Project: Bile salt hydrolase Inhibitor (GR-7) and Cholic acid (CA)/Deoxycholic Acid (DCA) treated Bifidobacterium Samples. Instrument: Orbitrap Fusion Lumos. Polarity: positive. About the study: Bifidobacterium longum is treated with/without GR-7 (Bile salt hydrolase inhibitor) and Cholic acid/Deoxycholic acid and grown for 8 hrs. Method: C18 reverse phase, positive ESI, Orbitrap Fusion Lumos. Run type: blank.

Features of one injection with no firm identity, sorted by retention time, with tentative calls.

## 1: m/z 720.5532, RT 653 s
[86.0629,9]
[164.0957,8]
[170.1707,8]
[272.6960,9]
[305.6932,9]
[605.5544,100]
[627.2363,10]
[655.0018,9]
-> Best ion formula, uncertain: C39H79NO8P+.

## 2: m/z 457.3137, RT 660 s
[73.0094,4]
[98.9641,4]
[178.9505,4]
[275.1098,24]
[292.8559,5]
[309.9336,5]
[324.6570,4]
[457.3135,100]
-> Composition C23H46NaO7+; not identified further. This ion alone may not settle the call.

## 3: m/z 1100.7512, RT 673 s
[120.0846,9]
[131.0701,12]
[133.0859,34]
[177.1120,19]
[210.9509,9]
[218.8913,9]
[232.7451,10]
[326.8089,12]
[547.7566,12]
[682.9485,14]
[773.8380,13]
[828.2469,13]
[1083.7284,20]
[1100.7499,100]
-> Low-mass fragments fit 133.0859 C6H13O3+, 131.0701 C6H11O3+. Possible markers: 133.0859 (polyethylene glycol unit).

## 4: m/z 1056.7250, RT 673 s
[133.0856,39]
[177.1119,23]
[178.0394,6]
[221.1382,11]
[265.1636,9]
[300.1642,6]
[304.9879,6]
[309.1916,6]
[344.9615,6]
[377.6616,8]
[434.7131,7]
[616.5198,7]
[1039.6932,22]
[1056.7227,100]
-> Low-mass fragments fit 133.0856 C6H13O3+. Possible markers: 133.0856 (polyethylene glycol unit).

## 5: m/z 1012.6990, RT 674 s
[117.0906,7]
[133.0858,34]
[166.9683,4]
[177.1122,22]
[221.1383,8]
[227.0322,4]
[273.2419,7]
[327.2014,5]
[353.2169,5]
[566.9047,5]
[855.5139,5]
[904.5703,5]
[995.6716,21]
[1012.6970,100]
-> Mass differences fit NH3 to 995.6716. Low-mass fragments fit 133.0858 C6H13O3+, 117.0906 C6H13O2+. Possible markers: 133.0858 (polyethylene glycol unit).

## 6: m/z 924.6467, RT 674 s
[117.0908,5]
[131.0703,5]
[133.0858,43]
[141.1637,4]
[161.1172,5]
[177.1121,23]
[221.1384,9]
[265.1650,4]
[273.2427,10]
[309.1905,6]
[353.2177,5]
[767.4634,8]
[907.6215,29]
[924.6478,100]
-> Low-mass fragments fit 161.1172 C8H17O3+, 141.1637 C10H21+, 133.0858 C6H13O3+, 131.0703 C6H11O3+, 117.0908 C6H13O2+. Possible markers: 133.0858 (polyethylene glycol unit).

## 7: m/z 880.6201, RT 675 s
[117.0910,5] = C6H13O2+
[133.0859,46] = C6H13O3+
[161.1172,4] = C8H17O3+
[175.0964,5] = C8H15O4+
[177.1121,23] = C8H17O4+
[221.1384,8] = C10H21O5+
[223.1540,4] = C10H23O5+
[273.2426,9] = C16H33O3+
[283.1755,6] = C12H27O7+
[309.1908,3] = C14H29O7+
[327.1994,3]
[723.4391,8]
[863.5952,27] = C42H87O17+ (loss of NH3)
[880.6217,100] = C42H90NO17+ (precursor)
-> Tentatively CCCCCCCCCCOCCOCCOCCOCCOCCOCCOCCOCCOCCOCCOCCOCCOCCOCCOCCOCCO or a related isomer (C42H86O17, [M+NH4]+). Class: Organooxygen compounds.
Candidates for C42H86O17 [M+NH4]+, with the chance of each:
- 35% CCCCCCCCCCOCCOCCOCCOCCOCCOCCOCCOCCOCCOCCOCCOCCOCCOCCOCCOCCO
- 65% something else

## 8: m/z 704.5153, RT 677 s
[85.1012,22] = C6H13+
[87.0441,11] = C4H7O2+
[89.0598,100] = C4H9O2+
[117.0911,8] = C6H13O2+
[133.0861,92] = C6H13O3+
[141.1639,6] = C10H21+
[175.0968,6] = C8H15O4+
[177.1124,46] = C8H17O4+
[221.1387,15] = C10H21O5+
[273.2428,12] = C16H33O3+
[283.1759,8]
[547.3336,28]
[687.4898,58] = C34H71O13+ (loss of NH3)
[704.5164,96] = C34H74NO13+ (precursor)
-> Tentatively CCCCCCCCCCOCCOCCOCCOCCOCCOCCOCCOCCOCCOCCOCCOCCO or a related isomer (C34H70O13, [M+NH4]+).
Candidates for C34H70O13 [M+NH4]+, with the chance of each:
- 51% CCCCCCCCCCOCCOCCOCCOCCOCCOCCOCCOCCOCCOCCOCCOCCO
- 49% something else

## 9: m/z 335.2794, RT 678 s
[71.0854,16] = C5H11+
[85.1010,13] = C6H13+
[89.0596,100]
[107.0701,10] = C4H11O3+
[133.0859,56]
[151.0965,10] = C6H15O4+
[177.1122,11]
[195.1228,69] = C8H19O5+
-> Tentatively 2-[2-[2-(2-decoxyethoxy)ethoxy]ethoxy]ethanol, CCCCCCCCCCOCCOCCOCCOCCO or a related isomer (C18H38O5, [M+H]+). Class: Organooxygen compounds.
Candidates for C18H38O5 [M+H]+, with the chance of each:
- 55% 2-[2-[2-(2-decoxyethoxy)ethoxy]ethoxy]ethanol, CCCCCCCCCCOCCOCCOCCOCCO
- 6% 2-[2-[2-[2-(3-methylnonoxy)ethoxy]ethoxy]ethoxy]ethanol, CCCCCCC(C)CCOCCOCCOCCOCCO
- 3% 2-[2-[2-[2-(2-methylnonoxy)ethoxy]ethoxy]ethoxy]ethanol, CCCCCCCC(C)COCCOCCOCCOCCO
- 36% something else

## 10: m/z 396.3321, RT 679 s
[71.0854,11] = C5H11+
[85.1010,10] = C6H13+
[89.0596,73] = C4H9O2+
[133.0859,61] = C6H13O3+
[151.0966,7] = C6H15O4+
[177.1122,13] = C8H17O4+
[195.1228,6] = C8H19O5+
[239.1490,100] = C10H23O6+
[379.3062,24]
-> Tentatively 2-[2-[2-[2-(2-decoxyethoxy)ethoxy]ethoxy]ethoxy]ethanol, CCCCCCCCCCOCCOCCOCCOCCOCCO or a related isomer (C20H42O6, [M+NH4]+). Class: Organooxygen compounds.
Candidates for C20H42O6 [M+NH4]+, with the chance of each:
- 57% 2-[2-[2-[2-(2-decoxyethoxy)ethoxy]ethoxy]ethoxy]ethanol, CCCCCCCCCCOCCOCCOCCOCCOCCO
- 6% CCCCC(C)CCCCOCCOCCOCCOCCOCCO
- 4% CCCCCC(CCC)COCCOCCOCCOCCOCCO
- 33% something else

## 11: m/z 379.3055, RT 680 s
[71.0855,12] = C5H11+
[72.9225,6]
[81.0602,7]
[85.1012,13] = C6H13+
[89.0595,100] = C4H9O2+
[133.0857,70] = C6H13O3+
[177.1121,16] = C8H17O4+
[188.0041,6]
[195.1223,7] = C8H19O5+
[203.2339,5]
[239.1485,49] = C10H23O6+
[282.9596,5]
[298.1715,7]
[315.0747,5]
-> Likely formula C20H42O6 ([M+H]+, ion C20H43O6+).
Candidates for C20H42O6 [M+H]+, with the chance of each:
- 30% 2-[2-[2-[2-(2-decoxyethoxy)ethoxy]ethoxy]ethoxy]ethanol, CCCCCCCCCCOCCOCCOCCOCCOCCO
- 17% CCCCCCCCC(C)OCCOCCOCCOCCOCCO
- 4% CCCCCCC(C)CCOCCOCCOCCOCCOCCO
- 49% something else

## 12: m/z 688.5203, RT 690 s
[89.0596,75] = C4H9O2+
[133.0860,73] = C6H13O3+
[177.1114,53] = C8H17O4+
[257.2477,54] = C16H33O2+
[301.6701,39]
[307.0526,45]
[354.2200,46]
[671.4922,94] = C34H71O12+ (loss of NH3)
[688.5187,100] = C34H74NO12+ (precursor)
-> Tentatively CCCCCCCCCCCCOCCOCCOCCOCCOCCOCCOCCOCCOCCOCCOCCO or a related isomer (C34H70O12, [M+NH4]+). Class: Organooxygen compounds.
Candidates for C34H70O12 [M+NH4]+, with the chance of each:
- 26% CCCCCCCCCCCCOCCOCCOCCOCCOCCOCCOCCOCCOCCOCCOCCO
- 74% something else

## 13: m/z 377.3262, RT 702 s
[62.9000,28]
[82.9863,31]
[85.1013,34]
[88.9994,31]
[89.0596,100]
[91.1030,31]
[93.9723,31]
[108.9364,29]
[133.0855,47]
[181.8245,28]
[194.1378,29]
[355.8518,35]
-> Best ion formula, uncertain: C21H45O5+. Much of the strong signal is not assigned to this ion.

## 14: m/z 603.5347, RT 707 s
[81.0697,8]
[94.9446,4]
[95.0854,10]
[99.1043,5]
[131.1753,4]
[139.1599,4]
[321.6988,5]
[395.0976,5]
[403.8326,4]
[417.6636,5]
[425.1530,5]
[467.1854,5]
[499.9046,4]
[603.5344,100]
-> Best ion formula, uncertain: C39H71O4+.

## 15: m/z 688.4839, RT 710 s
[85.1011,9] = C6H13+
[89.0595,22] = C4H9O2+
[115.0392,6] = C5H7O3+
[118.1171,6]
[133.0859,21] = C6H13O3+
[172.9853,6]
[191.0885,6]
[205.1072,9] = C9H17O5+
[350.7213,6]
[428.8722,6]
[503.3038,9]
[524.6555,7]
[688.4828,100] = C33H70NO13+ (precursor)
-> Likely formula C33H66O13 ([M+NH4]+, ion C33H70NO13+). This scan alone may not settle the call.
Candidates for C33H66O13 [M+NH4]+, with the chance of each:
- 24% CCCCCCCCCCOCCOCCOCCOCCOCCOCCOCCOCCOCCOCCOCCC(=O)O
- 10% CCCCCCCCCCOCCOCCOCCOCCOCCOCCOCCOCCOCCOCCOCC(=O)OC
- 66% something else
